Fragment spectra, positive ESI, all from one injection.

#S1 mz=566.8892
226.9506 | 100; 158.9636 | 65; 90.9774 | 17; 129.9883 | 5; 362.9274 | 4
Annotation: Likely inorganic or metal-containing ion. Estimated probability 0.80. Eluted at 708 s.

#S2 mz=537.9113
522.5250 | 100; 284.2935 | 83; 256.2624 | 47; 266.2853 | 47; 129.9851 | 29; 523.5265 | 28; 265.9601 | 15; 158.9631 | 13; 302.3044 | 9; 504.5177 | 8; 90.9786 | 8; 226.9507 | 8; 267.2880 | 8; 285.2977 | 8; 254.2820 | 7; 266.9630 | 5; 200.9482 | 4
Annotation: Likely inorganic or metal-containing ion. A better scan would help confirm this. Estimated probability 0.74. Eluted at 668 s.

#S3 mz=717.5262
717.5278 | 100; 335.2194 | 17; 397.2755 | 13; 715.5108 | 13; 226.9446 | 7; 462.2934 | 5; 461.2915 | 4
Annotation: Tentative composition C41H74NaO8+. A better scan would help confirm this. Eluted at 637 s.

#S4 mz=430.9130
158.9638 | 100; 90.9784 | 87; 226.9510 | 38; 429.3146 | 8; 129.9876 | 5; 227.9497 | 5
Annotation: Likely salt cluster ion: C6H6O12Na7+. Estimated probability 0.84. Eluted at 645 s.

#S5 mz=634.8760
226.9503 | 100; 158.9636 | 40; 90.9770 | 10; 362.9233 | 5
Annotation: Likely inorganic or metal-containing ion. Estimated probability 0.80. Eluted at 693 s.

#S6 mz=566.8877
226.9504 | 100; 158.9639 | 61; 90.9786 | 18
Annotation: Likely inorganic or metal-containing ion. Estimated probability 0.80. Eluted at 706 s.

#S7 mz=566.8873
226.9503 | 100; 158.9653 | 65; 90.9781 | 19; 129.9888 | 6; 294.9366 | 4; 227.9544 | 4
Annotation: Likely inorganic or metal-containing ion. Estimated probability 0.80. Eluted at 683 s.

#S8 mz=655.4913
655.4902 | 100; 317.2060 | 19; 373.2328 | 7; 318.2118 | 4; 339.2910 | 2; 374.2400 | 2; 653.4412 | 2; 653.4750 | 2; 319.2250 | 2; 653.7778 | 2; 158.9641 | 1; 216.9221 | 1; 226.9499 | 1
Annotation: Tentative composition C39H68NaO6+. Eluted at 622 s.

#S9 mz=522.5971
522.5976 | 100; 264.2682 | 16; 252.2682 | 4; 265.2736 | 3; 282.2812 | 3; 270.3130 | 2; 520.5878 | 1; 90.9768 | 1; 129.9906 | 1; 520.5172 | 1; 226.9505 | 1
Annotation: Ion formula C36H76N+; adduct and structure open. A better scan would help confirm this. Eluted at 655 s.

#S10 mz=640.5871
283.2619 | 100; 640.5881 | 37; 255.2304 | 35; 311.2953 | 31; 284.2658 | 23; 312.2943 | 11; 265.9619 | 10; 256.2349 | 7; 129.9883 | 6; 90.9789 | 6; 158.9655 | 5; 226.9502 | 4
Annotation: Tentative composition C39H78NO5+. Eluted at 688 s.

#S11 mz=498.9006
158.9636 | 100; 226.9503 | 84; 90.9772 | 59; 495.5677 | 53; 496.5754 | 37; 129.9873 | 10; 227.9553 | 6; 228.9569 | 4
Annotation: Likely inorganic or metal-containing ion. Estimated probability 0.80. Eluted at 704 s.

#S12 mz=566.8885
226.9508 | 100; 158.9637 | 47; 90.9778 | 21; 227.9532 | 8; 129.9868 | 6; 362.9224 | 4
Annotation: Likely inorganic or metal-containing ion. Estimated probability 0.80. Eluted at 684 s.

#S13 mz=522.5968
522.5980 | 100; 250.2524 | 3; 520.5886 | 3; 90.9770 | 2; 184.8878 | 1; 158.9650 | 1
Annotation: Ion formula C36H76N+; adduct and structure open. Eluted at 633 s.

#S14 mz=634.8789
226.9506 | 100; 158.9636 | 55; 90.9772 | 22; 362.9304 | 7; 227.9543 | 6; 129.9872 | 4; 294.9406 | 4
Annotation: Likely inorganic or metal-containing ion. Estimated probability 0.80. Eluted at 660 s.

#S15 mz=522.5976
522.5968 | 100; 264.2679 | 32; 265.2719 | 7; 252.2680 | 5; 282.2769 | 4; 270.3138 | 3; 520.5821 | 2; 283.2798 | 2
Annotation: Tentative composition C36H76N+. Eluted at 653 s.

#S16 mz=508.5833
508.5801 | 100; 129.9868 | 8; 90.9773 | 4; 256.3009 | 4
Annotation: Likely inorganic or metal-containing ion. Estimated probability 0.80. Eluted at 675 s.

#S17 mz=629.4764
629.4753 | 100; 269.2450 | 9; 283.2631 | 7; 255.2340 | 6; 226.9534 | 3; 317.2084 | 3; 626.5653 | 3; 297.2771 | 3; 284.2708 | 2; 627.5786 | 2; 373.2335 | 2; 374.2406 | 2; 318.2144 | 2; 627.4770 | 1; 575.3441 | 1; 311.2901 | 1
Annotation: Tentative composition C37H66NaO6+. A better scan would help confirm this. Eluted at 617 s.

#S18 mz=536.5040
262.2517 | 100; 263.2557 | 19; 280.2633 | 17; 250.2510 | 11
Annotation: Tentatively the lipid Cer 34:2;O2 (C34H65NO3, [M+H]+). Estimated probability 0.54. Eluted at 620 s.

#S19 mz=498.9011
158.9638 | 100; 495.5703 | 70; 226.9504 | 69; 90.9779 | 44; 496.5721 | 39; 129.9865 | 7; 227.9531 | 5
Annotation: Likely inorganic or metal-containing ion. Estimated probability 0.80. Eluted at 641 s.

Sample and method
Source: Mus musculus
Acquired on: impact
Preparation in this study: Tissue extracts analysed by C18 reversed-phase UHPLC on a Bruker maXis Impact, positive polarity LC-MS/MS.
Treatment: Candida colonization
Material: uterus
Method: C18 RP-UHPLC positive maXis Impact
